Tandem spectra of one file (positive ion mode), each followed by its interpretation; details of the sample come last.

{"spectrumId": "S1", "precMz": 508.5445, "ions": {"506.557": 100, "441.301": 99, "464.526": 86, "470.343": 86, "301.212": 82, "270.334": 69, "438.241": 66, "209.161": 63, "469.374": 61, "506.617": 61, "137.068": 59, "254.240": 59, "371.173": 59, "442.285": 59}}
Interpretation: Best ion formula, uncertain: C34H70NO+. This scan alone may not settle the call. Eluted at 11.5 min.

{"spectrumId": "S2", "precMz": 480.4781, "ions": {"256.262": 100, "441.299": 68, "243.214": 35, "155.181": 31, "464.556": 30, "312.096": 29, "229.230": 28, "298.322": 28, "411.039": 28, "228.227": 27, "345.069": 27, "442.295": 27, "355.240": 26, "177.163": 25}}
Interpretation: A weak lead: Cer 31:0;O2, C31H63NO3, [M+H-H2O]+. Eluted at 12.1 min.

{"spectrumId": "S3", "precMz": 770.5713, "ions": {"514.388": [100, "C25H57NO7P+"], "108.081": 86, "226.951": 64, "566.883": 61, "498.905": 49, "532.404": 43, "202.123": [36, "C13H16NO+"], "430.914": 35, "294.170": [34, "C16H24NO4+"], "533.412": [30, "C33H58O3P+"], "566.920": 24, "362.930": 21, "634.874": 17, "515.387": [17, "C29H56O5P+"]}}
Interpretation: Best ion formula, uncertain: C43H81NO8P+. Eluted at 12.2 min.

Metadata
Organism: Cyanobacteria
MS platform: maXis
Preparation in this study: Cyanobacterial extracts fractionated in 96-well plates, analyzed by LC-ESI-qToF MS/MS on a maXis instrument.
Method: LC-ESI-qToF MS/MS, maXis
Dataset: Cyanobacteria
